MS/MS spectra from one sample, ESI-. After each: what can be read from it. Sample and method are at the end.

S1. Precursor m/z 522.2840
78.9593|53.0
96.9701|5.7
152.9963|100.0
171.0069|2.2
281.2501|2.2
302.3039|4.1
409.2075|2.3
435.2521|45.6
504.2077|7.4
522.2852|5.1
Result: Probably LPS 18:1, C24H46NO9P, as [M-H]-. RT 14.7 min. CE 40.
Fragment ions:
78.9593: O3P-
96.9701: H2O4P-
152.9963: C3H6O5P-
435.2521: C21H40O7P-
522.2852: C24H45NO9P- precursor

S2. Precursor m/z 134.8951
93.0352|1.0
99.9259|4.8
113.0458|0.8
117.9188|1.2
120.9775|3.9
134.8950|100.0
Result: Likely inorganic or metal-containing ion. RT 14.7 min. CE 40.

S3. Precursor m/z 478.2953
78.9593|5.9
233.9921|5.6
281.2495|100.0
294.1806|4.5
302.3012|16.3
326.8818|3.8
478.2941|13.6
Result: Ion C23H45NO7P-, likely [M-H]- of C23H46NO7P; structure open. Likely class: Glycerophospholipids. RT 14.8 min. CE 40.
Fragment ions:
78.9593: O3P-
281.2495: C18H33O2-
478.2941: C23H45NO7P- precursor

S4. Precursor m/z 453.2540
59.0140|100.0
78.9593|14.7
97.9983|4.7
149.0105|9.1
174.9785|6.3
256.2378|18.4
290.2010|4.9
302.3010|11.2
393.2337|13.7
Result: Losses from the precursor: C2H4O2 to 393.2337. No confident formula. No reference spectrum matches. RT 14.8 min. CE 40.

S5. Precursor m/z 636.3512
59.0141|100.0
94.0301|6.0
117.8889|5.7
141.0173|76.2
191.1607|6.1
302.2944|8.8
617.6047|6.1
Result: No confident formula. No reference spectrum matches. RT 14.8 min. CE 40.

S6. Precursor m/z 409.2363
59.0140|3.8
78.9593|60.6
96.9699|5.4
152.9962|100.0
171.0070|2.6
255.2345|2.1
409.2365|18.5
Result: Probably LPA 16:0, C19H39O7P, as [M-H]-. RT 14.8 min. CE 40.
Fragment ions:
78.9593: O3P-
96.9699: H2O4P-
152.9962: C3H6O5P-
409.2365: C19H38O7P- precursor

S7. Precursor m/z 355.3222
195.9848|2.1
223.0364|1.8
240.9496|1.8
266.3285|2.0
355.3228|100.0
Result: Ion formula probably C22H43O3-. This scan alone may not settle the call. RT 14.8 min. CE 40.

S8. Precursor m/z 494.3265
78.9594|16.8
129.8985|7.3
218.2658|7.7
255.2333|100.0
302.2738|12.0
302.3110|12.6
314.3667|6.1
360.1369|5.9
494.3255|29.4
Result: Ion C24H49NO7P-, likely [M-H]- of C24H50NO7P; structure open. Likely class: Glycerophospholipids. RT 14.8 min. CE 40.
Fragment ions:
78.9594: O3P-
255.2333: C16H31O2-
494.3255: C24H49NO7P- precursor

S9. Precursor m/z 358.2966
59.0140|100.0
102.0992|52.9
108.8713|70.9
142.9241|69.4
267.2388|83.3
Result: Ion formula probably C20H40NO4-. Some main peaks are unassigned, so the spectrum may be mixed. RT 14.9 min. CE 40.

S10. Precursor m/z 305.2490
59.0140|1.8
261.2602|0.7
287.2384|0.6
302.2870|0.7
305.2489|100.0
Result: A weak lead: FA 20:3, C20H34O2, [M-H]-. RT 14.9 min. CE 40.
Fragment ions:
59.0140: C2H3O2-
261.2602: C19H33-
287.2384: C20H31O-
305.2489: C20H33O2- precursor

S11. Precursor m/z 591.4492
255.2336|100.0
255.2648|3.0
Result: Candidate ion formulas, none certain: C32H63O9-, score 0.75. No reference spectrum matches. RT 14.9 min. CE 40.

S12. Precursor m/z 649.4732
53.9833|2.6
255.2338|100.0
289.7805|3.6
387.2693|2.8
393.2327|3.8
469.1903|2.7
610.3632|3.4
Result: Candidate ion formulas, none certain: C37H66N2O5P-, score 0.29. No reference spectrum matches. RT 14.9 min. CE 40.

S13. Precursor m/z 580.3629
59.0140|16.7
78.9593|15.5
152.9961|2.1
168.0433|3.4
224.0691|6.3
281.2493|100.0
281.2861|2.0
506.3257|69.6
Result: A weak lead: LPC 18:1, C26H52NO7P, [M+CH3COO]-. RT 15.0 min. CE 40.
Fragment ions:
59.0140: C2H3O2-
78.9593: O3P-
224.0691: C7H15NO5P-
281.2493: C18H33O2-
506.3257: C25H49NO7P-

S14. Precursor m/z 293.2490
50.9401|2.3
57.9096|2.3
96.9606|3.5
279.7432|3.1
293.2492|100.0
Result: Ion formula probably C19H33O2-. RT 15.0 min. CE 40.

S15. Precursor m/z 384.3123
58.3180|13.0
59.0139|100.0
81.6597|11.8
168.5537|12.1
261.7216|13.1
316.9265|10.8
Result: Ion formula probably C22H42NO4-. This scan alone may not settle the call. RT 15.0 min. CE 40.
Chance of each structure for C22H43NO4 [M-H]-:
[(2R,3S)-2-acetamido-1-hydroxyoctadecan-3-yl] acetate, CCCCCCCCCCCCCCCC(OC(C)=O)C(CO)NC(C)=O: 0.09
1,2-diacetylsphingosine, CCCCCCCCCCCCCCCC(O)C(COC(C)=O)NC(C)=O: 0.04
none of these: 0.87
Fragment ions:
59.0139: C2H3O2-

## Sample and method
Sample origin: Mus musculus
Acquired on: Thermo Q Exactive HF hybrid Orbitrap
Genotype: FMR1 knockout
Material: anterior cingulate cortex
Sample metadata: chromatography: Reversed phase; Thermo Hypersil GOLD aQ (100 x 2.1mm,1.9um); sample source: Anterior Cingulate Cortex; treatment: KO
Dataset: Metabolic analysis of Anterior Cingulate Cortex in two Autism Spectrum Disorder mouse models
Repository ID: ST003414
